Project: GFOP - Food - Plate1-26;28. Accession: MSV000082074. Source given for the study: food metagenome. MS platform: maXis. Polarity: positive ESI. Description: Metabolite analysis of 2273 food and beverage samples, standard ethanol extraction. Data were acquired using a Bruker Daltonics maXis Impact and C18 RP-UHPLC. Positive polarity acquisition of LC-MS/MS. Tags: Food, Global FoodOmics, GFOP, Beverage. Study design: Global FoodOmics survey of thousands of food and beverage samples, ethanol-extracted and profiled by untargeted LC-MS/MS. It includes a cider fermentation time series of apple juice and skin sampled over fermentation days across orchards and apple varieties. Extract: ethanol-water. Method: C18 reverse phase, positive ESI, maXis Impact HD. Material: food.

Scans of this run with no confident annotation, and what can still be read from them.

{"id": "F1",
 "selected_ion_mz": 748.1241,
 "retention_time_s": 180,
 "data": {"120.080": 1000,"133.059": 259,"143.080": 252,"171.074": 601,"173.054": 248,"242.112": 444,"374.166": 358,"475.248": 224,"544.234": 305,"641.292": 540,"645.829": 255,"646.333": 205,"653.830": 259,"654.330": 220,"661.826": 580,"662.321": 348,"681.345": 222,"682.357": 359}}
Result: Low-mass fragments fit 120.080 C8H10N+.

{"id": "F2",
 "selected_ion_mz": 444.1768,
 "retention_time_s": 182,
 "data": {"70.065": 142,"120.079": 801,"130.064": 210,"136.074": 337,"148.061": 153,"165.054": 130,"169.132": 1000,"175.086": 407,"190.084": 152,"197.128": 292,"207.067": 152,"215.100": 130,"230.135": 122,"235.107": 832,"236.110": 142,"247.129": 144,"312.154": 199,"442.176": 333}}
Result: Tentative composition C22H26N3O7+. (p = 0.52).
Ranked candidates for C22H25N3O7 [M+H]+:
Asp-Phe-Tyr, NC(CC(=O)O)C(=O)NC(Cc1ccccc1)C(=O)NC(Cc1ccc(O)cc1)C(=O)O, p=21%
Phe-Asp-Tyr, NC(Cc1ccccc1)C(=O)NC(CC(=O)O)C(=O)NC(Cc1ccc(O)cc1)C(=O)O, p=10%
other, p=69%
Fragment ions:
235.107 C12H15N2O3+
230.135 C11H20NO4+
215.100 C9H15N2O4+
197.128 C10H17N2O2+
190.084 C11H12NO2+
175.086 C10H11N2O+
169.132 C9H17N2O+
165.054 C9H9O3+
136.074 C8H10NO+
130.064 C9H8N+
120.079 C8H10N+
70.065 C4H8N+

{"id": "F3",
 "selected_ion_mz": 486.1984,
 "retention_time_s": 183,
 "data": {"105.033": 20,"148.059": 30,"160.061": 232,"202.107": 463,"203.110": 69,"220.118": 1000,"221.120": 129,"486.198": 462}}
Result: Tentative composition C20H33NNaO11+. Another ion of the same compound would help confirm this. (p = 0.78).
Fragment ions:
220.118 C9H18NO5+
202.107 C9H16NO4+

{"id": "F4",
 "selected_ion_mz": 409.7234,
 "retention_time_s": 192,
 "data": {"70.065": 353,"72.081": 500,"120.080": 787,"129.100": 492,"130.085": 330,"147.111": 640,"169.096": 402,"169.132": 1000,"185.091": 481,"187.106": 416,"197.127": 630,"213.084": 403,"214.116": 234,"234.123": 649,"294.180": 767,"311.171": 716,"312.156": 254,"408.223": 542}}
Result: Low-mass fragments fit 72.081 C4H10N+, 70.065 C4H8N+.

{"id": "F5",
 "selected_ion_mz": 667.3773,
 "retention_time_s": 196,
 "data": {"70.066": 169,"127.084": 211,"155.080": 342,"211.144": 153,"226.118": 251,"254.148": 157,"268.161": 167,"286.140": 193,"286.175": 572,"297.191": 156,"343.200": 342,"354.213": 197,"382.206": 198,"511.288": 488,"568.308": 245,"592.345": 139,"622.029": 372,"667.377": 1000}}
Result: Neutral losses: C2H5NO2 to 592.345. Low-mass fragments fit 70.066 C4H8N+.

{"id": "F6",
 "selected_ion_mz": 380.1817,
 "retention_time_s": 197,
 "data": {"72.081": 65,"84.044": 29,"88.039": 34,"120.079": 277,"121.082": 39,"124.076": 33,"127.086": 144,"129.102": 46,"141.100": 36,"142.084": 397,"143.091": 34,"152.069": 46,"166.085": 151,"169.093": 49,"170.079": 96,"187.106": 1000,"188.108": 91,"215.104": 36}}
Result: [M+H]+ of C18H25N3O6; a weak lead is Asp-Val-Phe, CC(C)C(NC(=O)C(N)CC(=O)O)C(=O)NC(Cc1ccccc1)C(=O)O or something close to it. Class: Polypeptides. (p = 0.69).
Ranked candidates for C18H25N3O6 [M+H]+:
Asp-Val-Phe, CC(C)C(NC(=O)C(N)CC(=O)O)C(=O)NC(Cc1ccccc1)C(=O)O, p=69%
other, p=31%
Fragment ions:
187.106 C8H15N2O3+ (C10H11NO3 lost)
170.079 C8H12NO3+
166.085 C9H12NO2+
152.069 C8H10NO2+
142.084 C7H12NO2+
129.102 C6H13N2O+
127.086 C6H11N2O+
120.079 C8H10N+
72.081 C4H10N+

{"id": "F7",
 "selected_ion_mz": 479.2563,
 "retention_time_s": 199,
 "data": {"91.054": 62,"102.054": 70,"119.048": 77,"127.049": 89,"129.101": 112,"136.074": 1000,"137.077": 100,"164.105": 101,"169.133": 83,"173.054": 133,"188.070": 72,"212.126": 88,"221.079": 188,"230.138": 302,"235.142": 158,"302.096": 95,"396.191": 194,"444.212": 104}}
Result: Low-mass fragments fit 102.054 C4H8NO2+, 91.054 C7H7+. Tentative formulas, best first: C25H39N2O5S+, score 0.09.

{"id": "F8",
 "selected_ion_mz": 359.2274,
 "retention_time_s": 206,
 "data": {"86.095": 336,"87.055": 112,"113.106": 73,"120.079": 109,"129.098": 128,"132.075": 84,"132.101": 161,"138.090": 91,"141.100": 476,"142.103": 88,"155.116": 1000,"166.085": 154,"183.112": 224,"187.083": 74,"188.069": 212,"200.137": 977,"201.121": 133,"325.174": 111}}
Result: Likely formula C16H30N4O5 ([M+H]+, ion C16H31N4O5+). Class: Polypeptides. (p = 0.96).
Ranked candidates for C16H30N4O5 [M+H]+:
Asn-Leu-Leu, CC(C)CC(NC(=O)C(CC(C)C)NC(=O)C(N)CC(N)=O)C(=O)O, p=30%
other, p=70%
Fragment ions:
201.121 C9H17N2O3+ (C7H14N2O2 lost)
200.137 C9H18N3O2+ (C7H13NO3 lost)
188.069 C11H10NO2+ (C5H21N3O3 lost)
187.083 C11H11N2O+ (C5H20N2O4 lost)
183.112 C9H15N2O2+ (C7H16N2O3 lost)
166.085 C9H12NO2+ (C7H19N3O3 lost)
155.116 C8H15N2O+
141.100 C7H13N2O+
138.090 C8H12NO+
132.101 C6H14NO2+
132.075 C4H10N3O2+
120.079 C8H10N+
113.106 C6H13N2+
87.055 C3H7N2O+
86.095 C5H12N+
